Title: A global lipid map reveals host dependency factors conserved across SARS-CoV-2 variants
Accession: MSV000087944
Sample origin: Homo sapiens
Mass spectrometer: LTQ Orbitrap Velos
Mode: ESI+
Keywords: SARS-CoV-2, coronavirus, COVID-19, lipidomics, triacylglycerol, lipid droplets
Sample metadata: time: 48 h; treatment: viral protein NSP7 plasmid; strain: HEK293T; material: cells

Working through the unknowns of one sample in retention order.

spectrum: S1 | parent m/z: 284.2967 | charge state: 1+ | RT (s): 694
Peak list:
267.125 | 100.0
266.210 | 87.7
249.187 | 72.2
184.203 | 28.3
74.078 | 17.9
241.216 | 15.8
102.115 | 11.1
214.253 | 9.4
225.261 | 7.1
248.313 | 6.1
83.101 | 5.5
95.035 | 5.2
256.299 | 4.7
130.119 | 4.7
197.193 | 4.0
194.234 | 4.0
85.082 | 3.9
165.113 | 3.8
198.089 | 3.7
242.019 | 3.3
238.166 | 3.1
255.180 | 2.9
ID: Ion formula probably C18H38NO+. Some main peaks are unassigned, so the spectrum may be mixed.

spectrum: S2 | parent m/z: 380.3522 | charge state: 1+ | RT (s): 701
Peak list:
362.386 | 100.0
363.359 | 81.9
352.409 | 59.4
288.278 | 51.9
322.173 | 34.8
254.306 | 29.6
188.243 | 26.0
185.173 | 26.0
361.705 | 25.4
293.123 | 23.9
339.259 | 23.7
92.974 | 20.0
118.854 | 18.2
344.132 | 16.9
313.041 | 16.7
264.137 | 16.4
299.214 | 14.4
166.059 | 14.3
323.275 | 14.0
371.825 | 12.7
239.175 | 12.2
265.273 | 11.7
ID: Ion formula probably C22H47NNaO2+. This ion alone may not settle the call. Some main peaks are unassigned, so the spectrum may be mixed.

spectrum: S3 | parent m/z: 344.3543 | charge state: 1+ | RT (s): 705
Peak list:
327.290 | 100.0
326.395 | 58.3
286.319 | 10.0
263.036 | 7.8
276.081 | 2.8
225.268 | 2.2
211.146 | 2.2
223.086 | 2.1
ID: Ion formula probably C21H46NO2+. This scan alone may not settle the call. Some main peaks are unassigned, so the spectrum may be mixed.

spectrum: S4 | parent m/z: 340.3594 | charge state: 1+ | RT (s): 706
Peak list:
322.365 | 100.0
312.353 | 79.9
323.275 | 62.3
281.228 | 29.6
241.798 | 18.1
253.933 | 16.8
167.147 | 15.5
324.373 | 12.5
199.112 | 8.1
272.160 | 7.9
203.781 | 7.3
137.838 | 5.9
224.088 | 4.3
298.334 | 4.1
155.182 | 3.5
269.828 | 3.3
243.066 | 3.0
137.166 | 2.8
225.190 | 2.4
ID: Ion formula probably C22H46NO+. This scan alone may not settle the call. Some main peaks are unassigned, so the spectrum may be mixed.

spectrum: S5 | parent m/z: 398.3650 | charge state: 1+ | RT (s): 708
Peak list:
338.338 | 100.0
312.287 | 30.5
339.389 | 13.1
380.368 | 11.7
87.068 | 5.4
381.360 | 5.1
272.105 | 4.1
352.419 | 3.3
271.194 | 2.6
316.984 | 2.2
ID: Ion formula probably C24H48NO3+. This scan alone may not settle the call.

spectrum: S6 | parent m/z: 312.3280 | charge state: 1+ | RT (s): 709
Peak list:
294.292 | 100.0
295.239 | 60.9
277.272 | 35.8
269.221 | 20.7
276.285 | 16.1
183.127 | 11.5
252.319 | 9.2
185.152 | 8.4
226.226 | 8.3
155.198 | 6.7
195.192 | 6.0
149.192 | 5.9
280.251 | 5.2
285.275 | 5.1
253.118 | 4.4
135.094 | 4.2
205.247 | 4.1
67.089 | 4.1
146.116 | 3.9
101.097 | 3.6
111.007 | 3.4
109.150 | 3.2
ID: Ion formula probably C20H42NO+. Some main peaks are unassigned, so the spectrum may be mixed.

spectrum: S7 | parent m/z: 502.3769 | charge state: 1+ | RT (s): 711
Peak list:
133.087 | 100.0
291.235 | 69.5
165.092 | 62.5 C10H13O2+
359.209 | 42.8 C18H31O7+ loss of C9H21N
247.208 | 37.7 C17H27O+
121.066 | 35.8 C8H9O+
177.113 | 30.9
209.118 | 25.3 C12H17O3+
485.349 | 14.6 C27H49O7+ loss of NH3
264.271 | 12.1 C18H34N+
497.319 | 8.6
499.024 | 7.8
293.861 | 7.6
249.938 | 7.4
152.145 | 7.1 C10H18N+
147.082 | 7.1
457.528 | 7.1
138.062 | 7.1
412.064 | 6.3
ID: Tentatively CCCCCCCCCc1ccc(OCCOCCOCCOCCOCCOCCO)cc1 or a related isomer (C27H48O7, [M+NH4]+). Class: Benzene and substituted derivatives. Confidence 0.51.
Ranked candidates for C27H48O7 [M+NH4]+: CCCCCCCCCc1ccc(OCCOCCOCCOCCOCCOCCO)cc1 (37%); CCCCCCC(C)(C)c1ccc(OCCOCCOCCOCCOCCOCCO)cc1 (29%); CCC(C)CCC(CC)c1ccc(OCCOCCOCCOCCOCCOCCO)cc1 (4%); not listed (30%)

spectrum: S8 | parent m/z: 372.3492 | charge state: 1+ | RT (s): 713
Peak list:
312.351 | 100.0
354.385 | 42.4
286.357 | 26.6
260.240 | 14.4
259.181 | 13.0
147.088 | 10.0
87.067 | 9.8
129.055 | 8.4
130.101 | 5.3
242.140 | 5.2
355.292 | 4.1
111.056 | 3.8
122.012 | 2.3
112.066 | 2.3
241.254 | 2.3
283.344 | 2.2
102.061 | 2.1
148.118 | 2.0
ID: Ion formula probably C22H46NO3+. Some main peaks are unassigned, so the spectrum may be mixed.

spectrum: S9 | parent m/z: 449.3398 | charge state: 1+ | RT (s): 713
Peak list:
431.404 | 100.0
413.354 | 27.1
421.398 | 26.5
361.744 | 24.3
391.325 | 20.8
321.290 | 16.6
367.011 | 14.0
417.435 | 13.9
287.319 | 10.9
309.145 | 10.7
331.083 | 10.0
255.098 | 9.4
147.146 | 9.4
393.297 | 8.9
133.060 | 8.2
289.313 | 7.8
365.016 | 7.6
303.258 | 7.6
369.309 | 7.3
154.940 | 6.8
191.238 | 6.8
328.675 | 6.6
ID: Ion formula probably C26H45N2O4+. This scan alone may not settle the call. Some main peaks are unassigned, so the spectrum may be mixed.

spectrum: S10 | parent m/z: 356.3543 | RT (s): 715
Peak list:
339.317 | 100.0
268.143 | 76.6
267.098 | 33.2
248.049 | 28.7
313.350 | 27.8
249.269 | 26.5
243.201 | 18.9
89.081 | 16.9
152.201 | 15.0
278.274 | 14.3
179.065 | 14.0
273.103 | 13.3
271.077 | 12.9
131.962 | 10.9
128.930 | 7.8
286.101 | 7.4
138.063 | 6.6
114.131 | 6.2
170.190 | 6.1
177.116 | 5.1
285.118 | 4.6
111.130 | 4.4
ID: Ion formula probably C22H46NO2+. Some main peaks are unassigned, so the spectrum may be mixed.

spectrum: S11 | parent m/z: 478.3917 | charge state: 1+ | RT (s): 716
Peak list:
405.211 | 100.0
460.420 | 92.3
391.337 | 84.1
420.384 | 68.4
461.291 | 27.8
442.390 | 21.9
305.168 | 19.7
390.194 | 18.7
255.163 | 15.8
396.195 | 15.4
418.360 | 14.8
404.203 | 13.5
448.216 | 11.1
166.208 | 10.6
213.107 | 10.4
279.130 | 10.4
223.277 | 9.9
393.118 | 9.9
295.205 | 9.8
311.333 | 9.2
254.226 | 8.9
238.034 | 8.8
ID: Ion formula probably C29H52NO4+. This scan alone may not settle the call. Some main peaks are unassigned, so the spectrum may be mixed.

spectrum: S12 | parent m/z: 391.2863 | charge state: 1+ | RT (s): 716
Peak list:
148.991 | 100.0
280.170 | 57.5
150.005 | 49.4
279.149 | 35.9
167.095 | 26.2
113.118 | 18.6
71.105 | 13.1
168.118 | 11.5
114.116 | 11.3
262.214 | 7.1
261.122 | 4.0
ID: Composition C24H39O4+; not identified further. This scan alone may not settle the call. Some main peaks are unassigned, so the spectrum may be mixed.

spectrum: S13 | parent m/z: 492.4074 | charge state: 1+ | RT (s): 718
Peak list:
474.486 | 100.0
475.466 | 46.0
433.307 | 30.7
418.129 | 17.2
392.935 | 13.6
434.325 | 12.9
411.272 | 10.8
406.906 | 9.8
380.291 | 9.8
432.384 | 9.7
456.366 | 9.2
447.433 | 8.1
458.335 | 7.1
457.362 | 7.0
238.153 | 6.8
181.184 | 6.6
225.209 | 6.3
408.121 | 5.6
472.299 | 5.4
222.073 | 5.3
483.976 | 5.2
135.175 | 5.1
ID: Ion formula probably C30H54NO4+. Some main peaks are unassigned, so the spectrum may be mixed.

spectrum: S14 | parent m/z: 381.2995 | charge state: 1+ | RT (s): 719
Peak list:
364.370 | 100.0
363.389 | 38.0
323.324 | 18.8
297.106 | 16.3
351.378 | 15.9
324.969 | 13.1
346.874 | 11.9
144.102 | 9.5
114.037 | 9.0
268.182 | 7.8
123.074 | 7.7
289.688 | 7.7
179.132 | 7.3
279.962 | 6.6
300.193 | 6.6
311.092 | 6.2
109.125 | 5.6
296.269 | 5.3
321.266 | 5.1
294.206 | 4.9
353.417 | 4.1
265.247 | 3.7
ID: Ion formula probably C21H42NaO4+. This ion alone may not settle the call. Some main peaks are unassigned, so the spectrum may be mixed.

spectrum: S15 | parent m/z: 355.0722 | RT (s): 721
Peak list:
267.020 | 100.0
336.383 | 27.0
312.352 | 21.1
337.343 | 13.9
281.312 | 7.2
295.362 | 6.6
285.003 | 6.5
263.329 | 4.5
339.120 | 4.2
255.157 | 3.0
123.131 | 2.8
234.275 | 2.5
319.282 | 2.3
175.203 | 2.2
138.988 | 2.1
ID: Reads as siloxane background ion. This scan alone may not settle the call. Confidence 0.93.

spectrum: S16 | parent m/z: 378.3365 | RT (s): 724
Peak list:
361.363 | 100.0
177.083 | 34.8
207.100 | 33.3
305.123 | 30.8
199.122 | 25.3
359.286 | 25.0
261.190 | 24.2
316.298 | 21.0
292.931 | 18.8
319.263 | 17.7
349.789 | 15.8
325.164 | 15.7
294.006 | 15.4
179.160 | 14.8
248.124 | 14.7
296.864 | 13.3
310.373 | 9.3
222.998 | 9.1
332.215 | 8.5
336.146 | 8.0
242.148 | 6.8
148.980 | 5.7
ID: Ion formula probably C22H45NNaO2+. This ion alone may not settle the call. Some main peaks are unassigned, so the spectrum may be mixed.

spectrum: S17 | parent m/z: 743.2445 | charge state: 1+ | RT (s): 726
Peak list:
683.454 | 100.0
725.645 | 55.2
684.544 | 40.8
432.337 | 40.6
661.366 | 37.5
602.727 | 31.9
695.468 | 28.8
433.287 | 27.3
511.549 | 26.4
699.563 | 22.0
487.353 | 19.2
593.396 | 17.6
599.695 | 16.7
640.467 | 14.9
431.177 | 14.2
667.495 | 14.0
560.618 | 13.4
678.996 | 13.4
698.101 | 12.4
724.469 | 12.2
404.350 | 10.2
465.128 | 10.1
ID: Ion formula probably C33H43O19+. This scan alone may not settle the call. Some main peaks are unassigned, so the spectrum may be mixed.

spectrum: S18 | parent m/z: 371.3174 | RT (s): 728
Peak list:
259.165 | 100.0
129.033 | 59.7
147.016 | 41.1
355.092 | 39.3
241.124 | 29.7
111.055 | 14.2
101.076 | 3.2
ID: Composition C22H43O4+; not identified further. This scan alone may not settle the call. Some main peaks are unassigned, so the spectrum may be mixed.

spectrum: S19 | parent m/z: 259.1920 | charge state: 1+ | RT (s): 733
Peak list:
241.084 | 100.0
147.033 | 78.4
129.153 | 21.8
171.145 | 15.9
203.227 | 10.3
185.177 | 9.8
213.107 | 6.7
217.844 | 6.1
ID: Ion formula probably C14H27O4+. This scan alone may not settle the call. Some main peaks are unassigned, so the spectrum may be mixed.

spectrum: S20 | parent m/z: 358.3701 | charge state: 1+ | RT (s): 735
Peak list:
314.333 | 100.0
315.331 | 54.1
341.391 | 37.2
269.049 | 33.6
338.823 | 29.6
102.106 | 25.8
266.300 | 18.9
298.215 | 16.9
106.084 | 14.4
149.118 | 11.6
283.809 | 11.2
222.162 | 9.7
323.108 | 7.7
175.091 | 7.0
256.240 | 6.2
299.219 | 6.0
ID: Ion formula probably C22H48NO2+.

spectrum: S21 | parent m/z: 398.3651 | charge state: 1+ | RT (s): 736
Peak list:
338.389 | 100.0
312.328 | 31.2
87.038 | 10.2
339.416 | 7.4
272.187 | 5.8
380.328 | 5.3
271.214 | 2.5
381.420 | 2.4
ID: Ion formula probably C24H48NO3+. This scan alone may not settle the call. Some main peaks are unassigned, so the spectrum may be mixed.

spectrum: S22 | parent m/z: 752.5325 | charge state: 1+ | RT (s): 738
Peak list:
576.457 | 100.0
577.475 | 15.3 C35H63NO5+•
ID: Ion formula probably C40H75NNaO10+. This ion alone may not settle the call. Confidence 0.83.
